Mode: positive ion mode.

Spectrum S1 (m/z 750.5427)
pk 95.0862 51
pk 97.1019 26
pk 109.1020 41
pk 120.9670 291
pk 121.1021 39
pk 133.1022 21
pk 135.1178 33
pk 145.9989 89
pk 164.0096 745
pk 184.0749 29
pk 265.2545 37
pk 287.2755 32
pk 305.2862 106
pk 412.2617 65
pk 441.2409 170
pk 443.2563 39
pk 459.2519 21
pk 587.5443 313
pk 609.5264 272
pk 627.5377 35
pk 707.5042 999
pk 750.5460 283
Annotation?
Tentatively the lipid PE O-36:3 (C41H78NO7P, [M+Na]+). This ion alone may not settle the call. tR 22.1 min.
Peak assignments: 750.5460 precursor; 707.5042 C39H73NaO7P+ (loss of C2H5N); 587.5443 C39H71O3+ (loss of C2H7NNaO4P); 441.2409 C21H39NaO6P+; 412.2617 C20H40NNaO4P+; 305.2862 C21H37O+; 164.0096 C2H8NNaO4P+; 145.9989 C2H6NNaO3P+; 109.1020 C8H13+; 95.0862 C7H11+

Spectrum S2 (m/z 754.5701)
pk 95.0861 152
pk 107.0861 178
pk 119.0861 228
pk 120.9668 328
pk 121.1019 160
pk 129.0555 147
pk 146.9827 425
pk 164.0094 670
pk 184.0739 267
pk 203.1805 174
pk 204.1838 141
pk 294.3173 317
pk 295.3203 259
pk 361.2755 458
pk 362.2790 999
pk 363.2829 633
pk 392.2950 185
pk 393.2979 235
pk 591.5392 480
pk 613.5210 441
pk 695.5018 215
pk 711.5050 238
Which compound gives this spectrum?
Fragments with one fitting formula: 129.0555 C6H9O3+, 121.1019 C9H13+, 119.0861 C9H11+, 107.0861 C8H11+, 95.0861 C7H11+. No confident formula. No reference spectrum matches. tR 22.1 min.

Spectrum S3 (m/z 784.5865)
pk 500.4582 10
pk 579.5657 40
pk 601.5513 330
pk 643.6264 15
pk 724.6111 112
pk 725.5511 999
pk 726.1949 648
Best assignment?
Tentatively the lipid PC 34:0 (C42H84NO8P, [M+Na]+). tR 22.1 min.

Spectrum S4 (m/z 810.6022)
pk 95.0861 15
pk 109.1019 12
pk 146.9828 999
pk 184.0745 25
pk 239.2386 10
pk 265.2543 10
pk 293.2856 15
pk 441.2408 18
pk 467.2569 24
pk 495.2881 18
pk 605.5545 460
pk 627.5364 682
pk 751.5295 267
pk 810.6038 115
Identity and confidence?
The ion is C44H86NNaO8P+. A better scan would help confirm this. tR 22.2 min.
Peak assignments: 810.6038 precursor; 751.5295 C41H77NaO8P+ (loss of C3H9N); 605.5545 C39H73O4+; 146.9828 C2H5NaO4P+

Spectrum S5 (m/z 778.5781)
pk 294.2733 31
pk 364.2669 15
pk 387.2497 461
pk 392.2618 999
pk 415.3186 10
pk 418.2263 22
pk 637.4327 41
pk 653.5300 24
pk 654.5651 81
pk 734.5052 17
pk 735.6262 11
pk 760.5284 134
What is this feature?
The ion is C45H81NO7P+. A better scan would help confirm this. tR 22.2 min.
Peak assignments: 392.2618 C26H34NO2+

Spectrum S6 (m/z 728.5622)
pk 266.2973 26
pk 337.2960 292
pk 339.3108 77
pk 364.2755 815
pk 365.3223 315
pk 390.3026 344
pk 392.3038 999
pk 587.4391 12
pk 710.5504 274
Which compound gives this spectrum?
Best ion formula, uncertain: C41H79NO7P+. A better scan would help confirm this. tR 22.3 min.
Peak assignments: 710.5504 C41H77NO6P+ (loss of H2O); 390.3026 C24H40NO3+; 365.3223 C27H41+

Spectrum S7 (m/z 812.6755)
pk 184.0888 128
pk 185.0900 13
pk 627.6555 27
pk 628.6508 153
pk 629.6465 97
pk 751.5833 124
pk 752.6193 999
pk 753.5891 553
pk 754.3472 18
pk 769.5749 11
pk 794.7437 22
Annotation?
Best ion formula, uncertain: C47H92N2O6P+. The selected precursor is its M+1 isotope peak. tR 22.4 min.

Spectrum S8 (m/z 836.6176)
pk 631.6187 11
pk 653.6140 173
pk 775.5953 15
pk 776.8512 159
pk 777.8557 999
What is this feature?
Best ion formula, uncertain: C46H88NNaO8P+. A better scan would help confirm this. Much of the strong signal is not assigned to this ion. tR 22.4 min.

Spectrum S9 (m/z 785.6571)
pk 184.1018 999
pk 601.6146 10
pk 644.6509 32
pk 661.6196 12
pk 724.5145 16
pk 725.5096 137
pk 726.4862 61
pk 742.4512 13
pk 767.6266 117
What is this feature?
Tentatively the lipid SM 40:2;O2 (C45H89N2O6P, [M+H]+). tR 22.5 min.

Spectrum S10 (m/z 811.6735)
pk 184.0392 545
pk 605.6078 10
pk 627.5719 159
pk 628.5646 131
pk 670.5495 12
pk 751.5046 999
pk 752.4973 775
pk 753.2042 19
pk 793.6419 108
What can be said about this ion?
Best ion formula, uncertain: C47H92N2O6P+. A better scan would help confirm this. Much of the strong signal is not assigned to this ion. tR 22.5 min.

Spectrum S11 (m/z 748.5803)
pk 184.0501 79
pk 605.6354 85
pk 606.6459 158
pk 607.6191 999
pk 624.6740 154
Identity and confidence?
Best ion formula, uncertain: C41H81NO8P+. The selected precursor is its M+2 isotope peak. tR 22.5 min.

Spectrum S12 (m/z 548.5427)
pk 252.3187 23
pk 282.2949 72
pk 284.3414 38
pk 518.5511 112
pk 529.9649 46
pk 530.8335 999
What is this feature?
The ion is C36H70NO2+. A better scan would help confirm this. Much of the strong signal is not assigned to this ion. tR 22.6 min.

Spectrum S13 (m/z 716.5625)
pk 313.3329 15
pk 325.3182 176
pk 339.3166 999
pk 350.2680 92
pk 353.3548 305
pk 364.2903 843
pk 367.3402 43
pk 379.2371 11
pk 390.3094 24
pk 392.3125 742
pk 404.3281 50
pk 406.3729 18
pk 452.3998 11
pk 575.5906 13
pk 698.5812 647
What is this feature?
The ion is C40H79NO7P+. A better scan would help confirm this. tR 22.6 min.

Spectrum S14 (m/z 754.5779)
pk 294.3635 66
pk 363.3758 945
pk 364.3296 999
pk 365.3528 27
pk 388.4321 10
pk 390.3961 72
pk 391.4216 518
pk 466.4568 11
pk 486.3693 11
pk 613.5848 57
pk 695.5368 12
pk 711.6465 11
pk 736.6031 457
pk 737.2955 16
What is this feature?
The ion is C43H81NO7P+. A better scan would help confirm this. Much of the strong signal is not assigned to this ion. tR 22.6 min.

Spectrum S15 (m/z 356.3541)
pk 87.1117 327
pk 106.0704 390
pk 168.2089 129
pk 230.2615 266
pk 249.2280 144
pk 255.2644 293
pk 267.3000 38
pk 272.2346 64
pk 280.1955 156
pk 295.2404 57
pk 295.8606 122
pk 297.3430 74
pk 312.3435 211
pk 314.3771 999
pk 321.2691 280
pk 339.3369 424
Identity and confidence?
The ion is C22H46NO2+. Much of the strong signal is not assigned to this ion. tR 22.6 min.

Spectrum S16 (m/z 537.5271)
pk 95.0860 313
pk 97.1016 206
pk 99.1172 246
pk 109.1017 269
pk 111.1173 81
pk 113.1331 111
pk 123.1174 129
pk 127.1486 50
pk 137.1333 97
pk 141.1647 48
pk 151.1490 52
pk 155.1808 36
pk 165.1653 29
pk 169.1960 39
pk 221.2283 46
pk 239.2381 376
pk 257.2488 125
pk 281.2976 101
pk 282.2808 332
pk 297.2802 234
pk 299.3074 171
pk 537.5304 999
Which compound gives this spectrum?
Fragments with one fitting formula: 169.1960 C12H25+, 165.1653 C12H21+, 155.1808 C11H23+, 151.1490 C11H19+, 141.1647 C10H21+, 137.1333 C10H17+, 127.1486 C9H19+, 123.1174 C9H15+, 113.1331 C8H17+, 111.1173 C8H15+, 109.1017 C8H13+, 99.1172 C7H15+, 97.1016 C7H13+, 95.0860 C7H11+. No confident formula. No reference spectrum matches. tR 22.7 min.

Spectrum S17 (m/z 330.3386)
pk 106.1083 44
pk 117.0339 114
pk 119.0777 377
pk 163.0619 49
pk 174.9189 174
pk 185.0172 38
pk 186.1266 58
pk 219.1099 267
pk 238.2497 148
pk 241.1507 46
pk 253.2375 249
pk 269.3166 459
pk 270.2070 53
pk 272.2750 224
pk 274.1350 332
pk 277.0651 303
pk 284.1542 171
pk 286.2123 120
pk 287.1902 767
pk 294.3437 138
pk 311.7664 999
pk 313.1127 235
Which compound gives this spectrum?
Best ion formula, uncertain: C20H44NO2+. Much of the strong signal is not assigned to this ion. tR 22.7 min.

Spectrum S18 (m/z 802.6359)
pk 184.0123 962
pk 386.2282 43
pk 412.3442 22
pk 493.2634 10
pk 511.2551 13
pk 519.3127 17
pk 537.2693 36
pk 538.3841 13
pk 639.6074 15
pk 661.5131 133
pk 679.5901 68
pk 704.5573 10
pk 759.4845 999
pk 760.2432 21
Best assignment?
Best ion formula, uncertain: C45H89NO8P+. A better scan would help confirm this. tR 22.7 min.

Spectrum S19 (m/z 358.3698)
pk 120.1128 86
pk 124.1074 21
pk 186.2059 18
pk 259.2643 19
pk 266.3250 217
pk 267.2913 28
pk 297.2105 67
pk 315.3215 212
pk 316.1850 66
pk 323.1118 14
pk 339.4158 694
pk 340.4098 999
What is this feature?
Best ion formula, uncertain: C22H48NO2+. tR 22.7 min.

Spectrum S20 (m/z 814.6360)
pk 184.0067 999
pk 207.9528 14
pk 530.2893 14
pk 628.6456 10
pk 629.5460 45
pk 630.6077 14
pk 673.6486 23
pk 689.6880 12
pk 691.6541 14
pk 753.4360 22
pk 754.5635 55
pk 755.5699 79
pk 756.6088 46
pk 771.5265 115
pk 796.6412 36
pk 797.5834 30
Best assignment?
The ion is C46H89NO8P+. A better scan would help confirm this. tR 22.8 min.

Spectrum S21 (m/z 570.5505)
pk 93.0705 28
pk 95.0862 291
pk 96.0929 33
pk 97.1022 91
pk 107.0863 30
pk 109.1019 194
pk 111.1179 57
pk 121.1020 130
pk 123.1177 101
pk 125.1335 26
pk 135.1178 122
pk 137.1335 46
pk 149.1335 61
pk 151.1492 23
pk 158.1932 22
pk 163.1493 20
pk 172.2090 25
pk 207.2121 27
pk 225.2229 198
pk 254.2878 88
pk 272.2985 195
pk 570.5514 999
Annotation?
Fragments with one fitting formula: 163.1493 C12H19+, 151.1492 C11H19+, 149.1335 C11H17+, 137.1335 C10H17+, 135.1178 C10H15+, 125.1335 C9H17+, 123.1177 C9H15+, 121.1020 C9H13+, 111.1179 C8H15+, 109.1019 C8H13+, 107.0863 C8H11+, 97.1022 C7H13+, 95.0862 C7H11+, 93.0705 C7H9+. No confident formula. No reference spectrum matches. tR 22.8 min.

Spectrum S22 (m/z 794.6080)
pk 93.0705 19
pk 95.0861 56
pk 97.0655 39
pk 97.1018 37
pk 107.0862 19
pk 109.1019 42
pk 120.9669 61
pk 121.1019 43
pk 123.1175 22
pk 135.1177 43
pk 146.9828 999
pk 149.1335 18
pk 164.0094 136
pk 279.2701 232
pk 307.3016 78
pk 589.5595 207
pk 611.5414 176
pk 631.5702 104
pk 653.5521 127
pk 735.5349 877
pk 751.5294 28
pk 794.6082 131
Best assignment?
Tentatively the lipid PC O-36:2 (C44H86NO7P, [M+Na]+). tR 22.9 min.
Peak assignments: 794.6082 precursor; 735.5349 C41H77NaO7P+ (loss of C3H9N); 631.5702 C41H75O4+ (loss of C3H11NNaO3P); 589.5595 C39H73O3+; 307.3016 C21H39O+; 279.2701 C19H35O+; 164.0094 C2H8NNaO4P+; 146.9828 C2H5NaO4P+; 135.1177 C10H15+; 121.1019 C9H13+; 109.1019 C8H13+; 95.0861 C7H11+

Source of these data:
Species: Homo sapiens
MS platform: LTQ Orbitrap Velos
Strain: HEK293T
Material: cells
Treatment: viral protein E plasmid
Time: 48 h
Dataset: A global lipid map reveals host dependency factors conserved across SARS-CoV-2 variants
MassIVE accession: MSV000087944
